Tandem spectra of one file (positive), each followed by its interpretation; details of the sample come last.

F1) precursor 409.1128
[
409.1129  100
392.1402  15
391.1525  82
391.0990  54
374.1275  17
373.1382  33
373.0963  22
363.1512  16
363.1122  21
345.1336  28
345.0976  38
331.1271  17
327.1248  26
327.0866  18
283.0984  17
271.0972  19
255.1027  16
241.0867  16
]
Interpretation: Best ion formula, uncertain: C19H21O10+. Elutes at 2.9 min.

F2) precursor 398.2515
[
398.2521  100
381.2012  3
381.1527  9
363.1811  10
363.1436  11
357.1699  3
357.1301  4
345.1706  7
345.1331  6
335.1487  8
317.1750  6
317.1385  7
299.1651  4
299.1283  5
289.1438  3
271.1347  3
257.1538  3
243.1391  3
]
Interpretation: The ion is C19H37NNaO6+. Another ion of the same compound would help confirm this. Elutes at 6.2 min.

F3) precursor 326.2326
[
251.2000  22 C16H27O2+ (C2H5NO2 lost)
233.1902  53 C16H25O+ (C2H7NO3 lost)
215.1798  57 C16H23+ (C2H9NO4 lost)
173.1326  22 C13H17+ (C5H15NO4 lost)
161.1327  21 C12H17+ (C6H15NO4 lost)
159.1171  23 C12H15+ (C6H17NO4 lost)
149.1326  29 C11H17+ (C7H15NO4 lost)
147.1170  36 C11H15+ (C7H17NO4 lost)
135.1169  48 C10H15+ (C8H17NO4 lost)
133.1013  26 C10H13+ (C8H19NO4 lost)
121.1014  38 C9H13+
119.0856  20 C9H11+
109.1012  23 C8H13+
107.0855  26 C8H11+
95.0855  42 C7H11+
93.0700  31 C7H9+
81.0700  40 C6H9+
76.0396  100 C2H6NO2+
]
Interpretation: A weak lead: FA 16:2;O amide of glycine, C18H31NO4, [M+H]+. Estimated probability 0.70. Elutes at 9.5 min.

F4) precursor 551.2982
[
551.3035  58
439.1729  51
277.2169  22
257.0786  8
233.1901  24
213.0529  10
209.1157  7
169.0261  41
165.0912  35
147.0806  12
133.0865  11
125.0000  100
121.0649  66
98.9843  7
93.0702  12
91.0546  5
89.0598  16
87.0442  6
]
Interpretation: Candidate ion formulas, none certain: C26H48O10P+ (score 0.44, explains 92%); C31H44NaO7+ (score 0.27, explains 92%). Low-mass fragments fit 165.0912 C10H13O2+, 133.0865 C6H13O3+, 121.0649 C8H9O+, 93.0702 C7H9+, 91.0546 C7H7+, 89.0598 C4H9O2+, 87.0442 C4H7O2+. Commonly read as 89.0598 (polyethylene glycol unit), though other structures fit. Elutes at 9.9 min.

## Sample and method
Source given for the study: environmental samples
MS platform: Q Exactive
Material: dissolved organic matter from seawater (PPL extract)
Extract: solid phase extraction (PPL), methanol
Method: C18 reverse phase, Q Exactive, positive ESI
Study: Lab ETNP 2017 and 2018
MassIVE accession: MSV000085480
